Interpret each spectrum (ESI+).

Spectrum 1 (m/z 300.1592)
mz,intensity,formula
300.159,999,precursor
200.107,404,C13H14NO+ (C5H8O2 lost)
101.060,159,C5H9O2+ (C13H13NO lost)
84.081,123,C5H10N+
55.055,85,C4H7+
283.107,64,
83.050,63,C5H7O+
70.066,57,C4H8N+
86.097,50,C5H12N+
252.124,35,
158.096,34,C11H12N+ (C7H10O3 lost)
116.071,28,C5H10NO2+ (C13H12O lost)
149.108,23,
59.050,22,C3H7O+
156.081,22,C11H10N+ (C7H12O3 lost)
120.081,22,C8H10N+ (C10H12O3 lost)
201.111,21,
157.077,20,
72.081,19,C4H10N+
152.071,19,C8H10NO2+ (C10H12O lost)
130.085,14,
104.095,14,
129.102,14,
82.066,13,
246.889,13,
149.058,13,
113.898,11,
61.933,9,
ID: Composition C18H22NO3+; not identified further. A better scan would help confirm this. RT = 2.5 min

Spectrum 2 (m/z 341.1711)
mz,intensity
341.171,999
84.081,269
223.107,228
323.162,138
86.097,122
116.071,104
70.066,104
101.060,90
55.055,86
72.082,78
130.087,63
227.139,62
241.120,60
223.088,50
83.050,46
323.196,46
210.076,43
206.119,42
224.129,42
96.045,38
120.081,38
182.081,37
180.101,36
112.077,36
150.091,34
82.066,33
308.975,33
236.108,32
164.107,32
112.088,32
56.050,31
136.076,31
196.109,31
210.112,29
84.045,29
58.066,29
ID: Mass differences fit H2O to 323.162. Fragments with one fitting formula: 164.107 C10H14NO+, 150.091 C9H12NO+, 136.076 C8H10NO+, 130.087 C6H12NO2+, 120.081 C8H10N+, 116.071 C5H10NO2+, 101.060 C5H9O2+, 96.045 C5H6NO+, 86.097 C5H12N+, 84.081 C5H10N+, 84.045 C4H6NO+, 83.050 C5H7O+, 82.066 C5H8N+. Often a marker: 86.097 (leucine or isoleucine immonium), 84.081 (lysine or pipecolate immonium); isomers are possible. No formula scored well. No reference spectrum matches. RT = 2.6 min

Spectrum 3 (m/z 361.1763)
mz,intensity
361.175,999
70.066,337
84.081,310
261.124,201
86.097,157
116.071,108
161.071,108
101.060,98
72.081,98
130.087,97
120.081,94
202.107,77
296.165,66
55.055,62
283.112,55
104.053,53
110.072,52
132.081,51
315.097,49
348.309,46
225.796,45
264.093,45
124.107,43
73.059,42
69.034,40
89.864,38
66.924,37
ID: Fragments with one fitting formula: 132.081 C9H10N+, 130.087 C6H12NO2+, 120.081 C8H10N+, 116.071 C5H10NO2+, 110.072 C5H8N3+, 101.060 C5H9O2+, 86.097 C5H12N+, 72.081 C4H10N+, 69.034 C4H5O+. Often a marker: 120.081 (phenylalanine immonium), 110.072 (histidine immonium), 86.097 (leucine or isoleucine immonium); isomers are possible. No formula scored well. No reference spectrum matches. RT = 2.6 min

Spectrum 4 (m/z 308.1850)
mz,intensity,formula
308.186,999,precursor
84.081,236,C5H10N+
190.123,211,C12H16NO+ (C5H10O3 lost)
208.133,188,C12H18NO2+ (C5H8O2 lost)
70.066,170,C4H8N+
259.108,136,
101.060,121,C5H9O2+
55.055,82,C4H7+
260.109,77,
86.097,74,C5H12N+
116.071,71,C5H10NO2+ (C12H16O2 lost)
83.050,53,C5H7O+
158.060,44,C10H8NO+ (C7H18O3 lost)
290.149,44,
191.118,43,
107.050,42,C7H7O+
213.101,41,
72.081,41,C4H10N+
96.045,38,C5H6NO+
144.080,37,C10H10N+ (C7H16O4 lost)
82.066,35,C5H8N+
247.086,34,
161.107,34,
81.034,30,C5H5O+
119.086,30,C9H11+ (C8H15NO4 lost)
126.091,28,C7H12NO+ (C10H14O3 lost)
101.978,26,
84.045,26,C4H6NO+
169.071,25,
80.050,25,C5H6N+
81.071,24,C6H9+
70.893,24,
83.086,23,C6H11+
ID: Tentative composition C17H26NO4+. A better scan would help confirm this. RT = 2.6 min

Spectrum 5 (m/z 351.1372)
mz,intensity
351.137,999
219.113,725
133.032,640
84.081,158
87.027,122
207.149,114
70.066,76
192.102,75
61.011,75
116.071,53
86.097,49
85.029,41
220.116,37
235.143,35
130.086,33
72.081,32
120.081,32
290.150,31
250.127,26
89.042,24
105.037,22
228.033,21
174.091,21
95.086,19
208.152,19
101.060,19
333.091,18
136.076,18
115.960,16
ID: Fragments with one fitting formula: 116.071 C5H10NO2+, 86.097 C5H12N+, 85.029 C4H5O2+, 84.081 C5H10N+. Often a marker: 84.081 (lysine or pipecolate immonium); isomers are possible. Formula candidates: C17H23N2O4S+ 0.21. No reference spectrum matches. RT = 2.6 min

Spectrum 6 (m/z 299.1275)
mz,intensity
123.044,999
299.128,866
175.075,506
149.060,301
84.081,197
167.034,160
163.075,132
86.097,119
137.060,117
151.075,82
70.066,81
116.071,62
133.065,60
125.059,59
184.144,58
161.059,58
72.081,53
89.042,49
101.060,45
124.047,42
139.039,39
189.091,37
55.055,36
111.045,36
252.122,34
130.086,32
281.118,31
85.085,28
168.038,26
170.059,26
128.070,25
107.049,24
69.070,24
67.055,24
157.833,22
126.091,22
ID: Fragments with one fitting formula: 125.059 C7H9O2+, 123.044 C7H7O2+, 116.071 C5H10NO2+, 86.097 C5H12N+, 84.081 C5H10N+, 72.081 C4H10N+, 70.066 C4H8N+. Often a marker: 84.081 (lysine or pipecolate immonium); isomers are possible. No formula scored well. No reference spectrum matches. RT = 2.6 min

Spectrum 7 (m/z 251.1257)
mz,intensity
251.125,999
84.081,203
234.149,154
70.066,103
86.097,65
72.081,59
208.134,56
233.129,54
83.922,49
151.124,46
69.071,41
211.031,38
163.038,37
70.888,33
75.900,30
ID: Fragments with one fitting formula: 86.097 C5H12N+, 84.081 C5H10N+, 72.081 C4H10N+. Often a marker: 86.097 (leucine or isoleucine immonium), 84.081 (lysine or pipecolate immonium); isomers are possible. No formula scored well. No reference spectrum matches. RT = 2.6 min

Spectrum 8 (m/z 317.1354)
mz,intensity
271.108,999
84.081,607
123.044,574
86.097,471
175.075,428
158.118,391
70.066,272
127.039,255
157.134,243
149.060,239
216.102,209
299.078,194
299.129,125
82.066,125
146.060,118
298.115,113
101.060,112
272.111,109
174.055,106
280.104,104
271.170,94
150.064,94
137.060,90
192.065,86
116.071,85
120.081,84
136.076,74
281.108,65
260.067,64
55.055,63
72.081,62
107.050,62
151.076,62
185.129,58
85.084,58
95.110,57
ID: Fragments with one fitting formula: 158.118 C8H16NO2+, 157.134 C8H17N2O+, 151.076 C9H11O2+, 137.060 C8H9O2+, 136.076 C8H10NO+, 127.039 C6H7O3+, 123.044 C7H7O2+, 120.081 C8H10N+, 116.071 C5H10NO2+, 107.050 C7H7O+, 101.060 C5H9O2+, 86.097 C5H12N+, 84.081 C5H10N+, 72.081 C4H10N+. Often a marker: 86.097 (leucine or isoleucine immonium), 84.081 (lysine or pipecolate immonium); isomers are possible. No formula scored well. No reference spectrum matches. RT = 2.6 min

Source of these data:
Sample origin: Rattus norvegicus
Acquired on: Q Exactive
Treatment: control diet
Time: time point 1
Extract: methanol-water methanol-water (1:1)
Strain: Sprague Dawley
Latitude and longitude as deposited: 42.06 N, 87.67 W
Material: feces
Method: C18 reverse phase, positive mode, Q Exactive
Dataset: ONR Primary - Stool and Plasma
MassIVE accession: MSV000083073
